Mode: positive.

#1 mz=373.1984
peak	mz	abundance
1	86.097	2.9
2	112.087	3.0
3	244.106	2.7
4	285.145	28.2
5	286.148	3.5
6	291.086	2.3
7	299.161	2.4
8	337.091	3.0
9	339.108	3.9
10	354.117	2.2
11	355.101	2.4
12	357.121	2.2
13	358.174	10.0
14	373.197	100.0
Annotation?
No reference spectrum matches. Formula: undetermined. Low-mass fragments fit 112.087 C5H10N3+, 86.097 C5H12N+. Retention 184 s.

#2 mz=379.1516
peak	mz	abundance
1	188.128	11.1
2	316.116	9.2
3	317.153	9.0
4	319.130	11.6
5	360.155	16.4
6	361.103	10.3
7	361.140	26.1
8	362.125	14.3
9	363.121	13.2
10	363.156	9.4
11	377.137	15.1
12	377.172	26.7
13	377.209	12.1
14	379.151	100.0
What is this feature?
Ion formula probably C18H23N2O7+. (p = 0.59). Retention 183 s.
Peaks: 379.151: precursor | 363.121: C17H19N2O7+ loss of CH4 | 362.125: C18H20NO7+ loss of NH3 | 361.140: C18H21N2O6+ loss of H2O | 319.130: C16H19N2O5+ loss of C2H4O2 | 188.128: C9H18NO3+ loss of C9H5NO4

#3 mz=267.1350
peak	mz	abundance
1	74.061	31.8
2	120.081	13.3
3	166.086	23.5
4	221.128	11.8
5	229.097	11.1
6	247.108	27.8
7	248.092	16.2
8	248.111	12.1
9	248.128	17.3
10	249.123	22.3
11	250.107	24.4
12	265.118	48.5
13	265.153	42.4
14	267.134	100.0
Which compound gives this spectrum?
Composition C13H19N2O4+; not identified further. (p = 0.97). Retention 184 s.
Peaks: 267.134: precursor | 250.107: C13H16NO4+ loss of NH3 | 249.123: C13H17N2O3+ loss of H2O | 221.128: C12H17N2O2+ loss of CH2O2 | 166.086: C9H12NO2+ loss of C4H7NO2 | 120.081: C8H10N+ loss of C5H9NO4 | 74.061: C3H8NO+ loss of C10H11NO3

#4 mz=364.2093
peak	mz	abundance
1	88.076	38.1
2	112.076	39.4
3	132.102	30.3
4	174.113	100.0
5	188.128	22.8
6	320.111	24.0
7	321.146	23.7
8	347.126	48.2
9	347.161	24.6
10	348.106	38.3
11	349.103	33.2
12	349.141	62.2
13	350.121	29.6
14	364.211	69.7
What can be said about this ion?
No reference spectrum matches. Formula: undetermined. Low-mass fragments fit 112.076 C6H10NO+, 88.076 C4H10NO+. Retention 178 s.

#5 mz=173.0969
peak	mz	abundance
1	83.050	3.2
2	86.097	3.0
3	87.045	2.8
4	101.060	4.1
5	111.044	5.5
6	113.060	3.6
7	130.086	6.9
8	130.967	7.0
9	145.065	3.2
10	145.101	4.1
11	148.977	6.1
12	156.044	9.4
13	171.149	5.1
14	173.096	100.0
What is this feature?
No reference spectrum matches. Formula: undetermined. Neutral losses: CO to 145.101, C2H4 to 145.065. Low-mass fragments fit 145.101 C11H13+. Retention 181 s.

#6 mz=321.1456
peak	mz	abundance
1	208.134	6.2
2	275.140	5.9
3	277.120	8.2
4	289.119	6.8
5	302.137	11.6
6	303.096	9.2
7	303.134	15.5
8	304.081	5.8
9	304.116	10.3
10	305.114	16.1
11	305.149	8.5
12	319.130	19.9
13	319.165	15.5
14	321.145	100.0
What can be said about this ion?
Composition C16H21N2O5+; not identified further. Retention 176 s.

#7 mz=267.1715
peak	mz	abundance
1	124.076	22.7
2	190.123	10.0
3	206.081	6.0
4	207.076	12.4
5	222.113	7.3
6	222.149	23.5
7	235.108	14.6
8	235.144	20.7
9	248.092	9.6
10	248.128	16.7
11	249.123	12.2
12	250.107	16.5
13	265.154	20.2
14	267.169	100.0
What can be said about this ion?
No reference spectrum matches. Ranked ion formulas (unconfirmed): C14H23N2O3+ (score 0.70, explains 41%). If right, neutral C14H22N2O3, [M+H]+. Assuming C14H23N2O3+: fragment formulas: 235.144 C13H19N2O2+, 222.149 C13H20NO2+, 222.113 C12H16NO3+, 190.123 C12H16NO+, 124.076 C7H10NO+. Neutral losses: CH4O to 235.144, CH3NO to 222.149, C2H7N to 222.113. Retention 179 s.

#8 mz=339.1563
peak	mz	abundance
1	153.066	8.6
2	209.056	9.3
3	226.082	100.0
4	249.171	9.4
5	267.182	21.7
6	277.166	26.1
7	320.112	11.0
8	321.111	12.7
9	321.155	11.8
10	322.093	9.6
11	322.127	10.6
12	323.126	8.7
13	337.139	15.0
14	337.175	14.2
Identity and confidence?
Composition C16H23N2O6+; not identified further. This ion alone may not settle the call. Retention 180 s.

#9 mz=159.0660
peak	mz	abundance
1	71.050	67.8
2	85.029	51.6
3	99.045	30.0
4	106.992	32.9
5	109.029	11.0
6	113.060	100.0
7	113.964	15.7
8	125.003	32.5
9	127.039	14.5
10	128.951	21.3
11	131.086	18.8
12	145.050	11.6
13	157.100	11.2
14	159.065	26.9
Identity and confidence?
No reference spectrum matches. Formula: undetermined. Neutral losses: CH4O to 127.039, CH2O2 to 113.060, C2H4O2 to 99.045. Low-mass fragments fit 99.045 C5H7O2+, 85.029 C4H5O2+, 71.050 C4H7O+. Retention 188 s.

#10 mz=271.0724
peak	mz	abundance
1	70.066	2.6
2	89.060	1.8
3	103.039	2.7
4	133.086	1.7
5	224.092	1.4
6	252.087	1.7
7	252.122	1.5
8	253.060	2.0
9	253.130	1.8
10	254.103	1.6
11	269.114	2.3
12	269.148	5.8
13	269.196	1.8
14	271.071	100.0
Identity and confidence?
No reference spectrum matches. Formula: undetermined. Low-mass fragments fit 103.039 C4H7O3+, 89.060 C4H9O2+, 70.066 C4H8N+. Commonly read as 89.060 (polyethylene glycol unit), 70.066 (proline immonium), though other structures fit. Retention 171 s.

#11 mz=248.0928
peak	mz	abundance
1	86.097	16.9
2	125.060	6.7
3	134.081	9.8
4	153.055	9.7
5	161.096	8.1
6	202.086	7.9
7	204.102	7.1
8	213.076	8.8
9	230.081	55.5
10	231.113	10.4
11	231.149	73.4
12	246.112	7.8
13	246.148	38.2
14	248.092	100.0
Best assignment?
Ion formula probably C13H14NO4+. Retention 177 s.

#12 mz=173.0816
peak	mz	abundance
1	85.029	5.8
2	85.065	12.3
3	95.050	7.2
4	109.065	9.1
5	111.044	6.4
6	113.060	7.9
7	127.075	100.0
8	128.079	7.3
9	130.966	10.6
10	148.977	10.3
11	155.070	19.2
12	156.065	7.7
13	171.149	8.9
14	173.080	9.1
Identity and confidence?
C8H13O4+; most likely C8H12O4 as [M+H]+. No structure assigned. (p = 0.79). Retention 172 s.
Peaks: 173.080: precursor | 155.070: C8H11O3+ loss of H2O | 127.075: C7H11O2+ loss of CH2O2 | 113.060: C6H9O2+ loss of C2H4O2 | 111.044: C6H7O2+ loss of C2H6O2 | 109.065: C7H9O+ loss of CH2O2 + H2O | 95.050: C6H7O+ loss of C2H6O3 | 85.065: C5H9O+ loss of C3H4O3 | 85.029: C4H5O2+ loss of C4H8O2

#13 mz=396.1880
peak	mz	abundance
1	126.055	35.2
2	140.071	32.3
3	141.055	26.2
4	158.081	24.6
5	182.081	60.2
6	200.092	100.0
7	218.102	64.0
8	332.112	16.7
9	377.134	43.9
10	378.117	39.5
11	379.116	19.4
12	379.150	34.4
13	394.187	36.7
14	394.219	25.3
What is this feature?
C16H30NO10+; most likely C16H29NO10 as [M+H]+. No structure assigned. (p = 0.83). Retention 184 s.
Peaks: 332.112: C14H20O9+• | 218.102: C9H16NO5+ loss of C7H14O5 | 200.092: C9H14NO4+ loss of C7H16O6 | 182.081: C9H12NO3+ | 158.081: C7H12NO3+ | 141.055: C7H9O3+ | 140.071: C7H10NO2+ | 126.055: C6H8NO2+

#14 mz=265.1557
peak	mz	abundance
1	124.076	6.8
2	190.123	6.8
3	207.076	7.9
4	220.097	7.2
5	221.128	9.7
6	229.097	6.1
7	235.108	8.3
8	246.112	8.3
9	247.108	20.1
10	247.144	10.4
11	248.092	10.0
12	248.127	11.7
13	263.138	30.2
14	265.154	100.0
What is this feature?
Ion formula probably C14H21N2O3+. (p = 0.66). Retention 179 s.
Peaks: 265.154: precursor | 247.144: C14H19N2O2+ loss of H2O | 235.108: C12H15N2O3+ loss of C2H6 | 221.128: C12H17N2O2+ loss of C2H4O | 220.097: C12H14NO3+ loss of C2H7N | 207.076: C10H11N2O3+ loss of C4H10 | 190.123: C12H16NO+ loss of C2H5NO2 | 124.076: C7H10NO+ loss of C7H11NO2

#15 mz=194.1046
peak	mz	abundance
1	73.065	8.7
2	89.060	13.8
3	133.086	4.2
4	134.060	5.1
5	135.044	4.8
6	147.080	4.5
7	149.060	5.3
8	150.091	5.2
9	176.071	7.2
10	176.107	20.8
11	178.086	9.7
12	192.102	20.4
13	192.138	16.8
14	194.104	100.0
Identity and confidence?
Ion formula probably C8H12N5O+. The call may need more than this one scan. Retention 171 s.

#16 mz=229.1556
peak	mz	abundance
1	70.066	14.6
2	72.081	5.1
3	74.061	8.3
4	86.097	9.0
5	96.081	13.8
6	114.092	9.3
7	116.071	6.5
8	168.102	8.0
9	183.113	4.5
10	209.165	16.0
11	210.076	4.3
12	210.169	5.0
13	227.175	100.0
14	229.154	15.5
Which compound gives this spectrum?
Composition C11H21N2O3+; not identified further. This scan alone may not settle the call. Much of the strong signal is not assigned to this ion. Retention 176 s.

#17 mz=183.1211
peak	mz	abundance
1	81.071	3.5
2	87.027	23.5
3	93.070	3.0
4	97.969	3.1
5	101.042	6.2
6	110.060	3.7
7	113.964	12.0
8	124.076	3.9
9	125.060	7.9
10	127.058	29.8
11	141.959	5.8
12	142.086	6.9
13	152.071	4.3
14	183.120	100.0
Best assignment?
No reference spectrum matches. Formula: undetermined. Neutral losses: C4H8 to 127.058. Low-mass fragments fit 93.070 C7H9+, 81.071 C6H9+. Retention 181 s.

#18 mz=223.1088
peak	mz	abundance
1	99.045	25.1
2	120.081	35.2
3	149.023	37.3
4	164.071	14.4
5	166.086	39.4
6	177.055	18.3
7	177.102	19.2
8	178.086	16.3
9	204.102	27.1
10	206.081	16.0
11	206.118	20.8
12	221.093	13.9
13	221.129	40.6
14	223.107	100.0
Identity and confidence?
C11H15N2O3+; most likely C11H14N2O3 as [M+H]+. No structure assigned. (p = 0.85). Retention 182 s.
Possible structures for C11H14N2O3 [M+H]+ (probability): 0.32 Glycyl-phenylalanine, NCC(=O)NC(Cc1ccccc1)C(=O)O | 0.68 something else
Peaks: 223.107: precursor | 206.081: C11H12NO3+ loss of NH3 | 178.086: C10H12NO2+ loss of CH3NO | 177.102: C10H13N2O+ loss of CH2O2 | 177.055: C10H9O3+ loss of CH6N2 | 166.086: C9H12NO2+ loss of C2H3NO | 164.071: C9H10NO2+ loss of C2H5NO | 149.023: C8H5O3+ loss of C3H10N2 | 120.081: C8H10N+ loss of C3H5NO3 | 99.045: C5H7O2+ loss of C6H8N2O

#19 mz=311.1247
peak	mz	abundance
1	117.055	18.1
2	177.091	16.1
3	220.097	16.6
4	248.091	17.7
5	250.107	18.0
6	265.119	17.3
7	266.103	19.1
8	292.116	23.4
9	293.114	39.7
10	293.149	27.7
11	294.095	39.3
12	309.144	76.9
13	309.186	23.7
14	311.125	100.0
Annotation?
C14H19N2O6+; most likely C14H18N2O6 as [M+H]+. No structure assigned. (p = 0.84). Retention 173 s.
Possible structures for C14H18N2O6 [M+H]+ (probability): 0.12 NC(=O)CCC(NC(Cc1ccc(O)cc1)C(=O)O)C(=O)O | 0.88 something else
Peaks: 311.125: precursor | 293.114: C14H17N2O5+ loss of H2O | 266.103: C13H16NO5+ loss of CH3NO | 265.119: C13H17N2O4+ loss of CH2O2 | 250.107: C13H16NO4+ loss of CH3NO2 | 248.091: C13H14NO4+ loss of CH5NO2 | 220.097: C12H14NO3+ loss of C2H5NO3 | 177.091: C11H13O2+ loss of C3H6N2O4 | 117.055: C5H9O3+ loss of C9H10N2O3

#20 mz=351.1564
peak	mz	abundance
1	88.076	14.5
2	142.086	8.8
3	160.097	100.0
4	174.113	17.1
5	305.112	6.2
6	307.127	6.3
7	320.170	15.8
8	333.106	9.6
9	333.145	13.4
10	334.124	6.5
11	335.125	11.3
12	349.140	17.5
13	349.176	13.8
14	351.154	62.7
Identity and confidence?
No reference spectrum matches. Ranked ion formulas (unconfirmed): C17H23N2O6+ (score 0.54, explains 62%). If right, neutral C17H22N2O6, [M+H]+. Assuming C17H23N2O6+: fragments: 335.125 C16H19N2O6+, 333.145 C17H21N2O5+, 174.113 C8H16NO3+, 160.097 C7H14NO3+, 142.086 C7H12NO2+, 88.076 C4H10NO+. Neutral losses: H2O to 333.145. Retention 177 s.

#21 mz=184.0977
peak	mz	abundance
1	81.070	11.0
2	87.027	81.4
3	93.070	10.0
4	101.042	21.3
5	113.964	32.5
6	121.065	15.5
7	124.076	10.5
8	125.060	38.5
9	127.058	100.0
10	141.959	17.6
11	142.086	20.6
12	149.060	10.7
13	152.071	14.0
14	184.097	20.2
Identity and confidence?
Ion formula probably C9H14NO3+. Retention 179 s.

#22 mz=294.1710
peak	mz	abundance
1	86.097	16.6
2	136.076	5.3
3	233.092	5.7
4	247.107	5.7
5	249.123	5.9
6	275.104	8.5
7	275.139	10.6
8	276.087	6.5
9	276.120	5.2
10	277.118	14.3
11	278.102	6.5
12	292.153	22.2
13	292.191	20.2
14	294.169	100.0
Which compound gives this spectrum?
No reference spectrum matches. Formula: undetermined. Low-mass fragments fit 86.097 C5H12N+. Commonly read as 86.097 (leucine or isoleucine immonium), though other structures fit. Retention 176 s.

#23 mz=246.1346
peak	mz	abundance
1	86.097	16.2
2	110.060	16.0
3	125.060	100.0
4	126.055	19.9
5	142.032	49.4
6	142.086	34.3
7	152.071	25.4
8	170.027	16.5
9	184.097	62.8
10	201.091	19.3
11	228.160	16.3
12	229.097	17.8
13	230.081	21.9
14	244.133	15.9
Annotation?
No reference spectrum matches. Formula: undetermined. Low-mass fragments fit 110.060 C6H8NO+, 86.097 C5H12N+. Commonly read as 86.097 (leucine or isoleucine immonium), though other structures fit. Retention 180 s.

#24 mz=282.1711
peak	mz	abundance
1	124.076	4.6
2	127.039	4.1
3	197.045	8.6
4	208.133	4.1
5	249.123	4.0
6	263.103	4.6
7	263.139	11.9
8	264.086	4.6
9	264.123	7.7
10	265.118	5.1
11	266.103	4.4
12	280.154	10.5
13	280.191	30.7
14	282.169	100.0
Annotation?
C15H24NO4+; most likely C15H23NO4 as [M+H]+. No structure assigned. Retention 184 s.

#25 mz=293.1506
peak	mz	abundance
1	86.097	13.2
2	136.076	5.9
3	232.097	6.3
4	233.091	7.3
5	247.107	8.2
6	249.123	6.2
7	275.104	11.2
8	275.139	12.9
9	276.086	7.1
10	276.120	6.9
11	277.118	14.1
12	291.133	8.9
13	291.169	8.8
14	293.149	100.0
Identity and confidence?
Ion formula probably C15H21N2O4+. (p = 0.57). Retention 176 s.
Possible structures for C15H20N2O4 [M+H]+ (probability): 0.13 Bripiodionen, CC(C)C1OC(=C2C(=O)C(CC(N)=O)N=C2O)C=CC1C | 0.87 something else
Peaks: 293.149: precursor | 277.118: C14H17N2O4+ loss of CH4 | 275.139: C15H19N2O3+ loss of H2O | 247.107: C13H15N2O3+ loss of C2H6O | 232.097: C13H14NO3+ loss of C2H7NO | 136.076: C8H10NO+ loss of C7H11NO3 | 86.097: C5H12N+

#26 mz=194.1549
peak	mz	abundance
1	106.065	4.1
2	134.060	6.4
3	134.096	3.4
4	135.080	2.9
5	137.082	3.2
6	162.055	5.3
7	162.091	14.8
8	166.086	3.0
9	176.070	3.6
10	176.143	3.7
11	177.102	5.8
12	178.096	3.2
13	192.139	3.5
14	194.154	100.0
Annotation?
C12H20NO+; most likely C12H19NO as [M+H]+. No structure assigned. Retention 185 s.

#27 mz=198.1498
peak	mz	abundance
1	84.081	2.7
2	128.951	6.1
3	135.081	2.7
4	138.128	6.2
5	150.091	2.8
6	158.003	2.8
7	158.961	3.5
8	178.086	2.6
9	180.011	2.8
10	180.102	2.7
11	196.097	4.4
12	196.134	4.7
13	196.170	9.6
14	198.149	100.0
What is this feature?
Ion formula probably C11H20NO2+. Retention 171 s.

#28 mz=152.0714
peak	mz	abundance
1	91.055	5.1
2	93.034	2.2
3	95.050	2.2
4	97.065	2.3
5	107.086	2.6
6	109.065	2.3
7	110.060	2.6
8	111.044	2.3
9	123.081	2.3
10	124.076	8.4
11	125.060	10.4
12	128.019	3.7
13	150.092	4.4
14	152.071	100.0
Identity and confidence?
C8H10NO2+; most likely C8H9NO2 as [M+H]+. No structure assigned. (p = 0.84). Retention 171 s.
Possible structures for C8H9NO2 [M+H]+ (probability): 0.30 1,2,3,6-Tetrahydrophthalimide, O=C1NC(=O)C2CC=CCC12 | 0.08 N-(4-methoxyphenyl)formamide, COc1ccc(NC=O)cc1 | 0.62 something else
Peaks: 152.071: precursor | 125.060: C7H9O2+ loss of HCN | 124.076: C7H10NO+ loss of CO | 111.044: C6H7O2+ loss of C2H3N | 110.060: C6H8NO+ loss of C2H2O | 109.065: C7H9O+ loss of HNCO | 97.065: C6H9O+ loss of C2HNO | 95.050: C6H7O+ loss of C2H3NO | 93.034: C6H5O+ loss of C2H5NO | 91.055: C7H7+ loss of CH3NO2

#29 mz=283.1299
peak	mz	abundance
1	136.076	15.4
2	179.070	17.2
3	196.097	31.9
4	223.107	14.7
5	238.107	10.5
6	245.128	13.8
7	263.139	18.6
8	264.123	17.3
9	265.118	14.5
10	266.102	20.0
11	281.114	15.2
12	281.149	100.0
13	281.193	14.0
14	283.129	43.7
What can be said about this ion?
C13H19N2O5+; most likely C13H18N2O5 as [M+H]+. No structure assigned. Retention 181 s.

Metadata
Listed for the study as a whole: Synechococcus, environmental samples
MS platform: Q Exactive HF-X
Preparation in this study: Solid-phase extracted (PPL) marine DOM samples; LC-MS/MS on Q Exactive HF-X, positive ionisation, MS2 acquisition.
Method: positive mode, MS2, Q Exactive HF-X
Study: DOM Interlab-LCMS 2021 - lab 18
Tags: DOM, Interlab LCMS
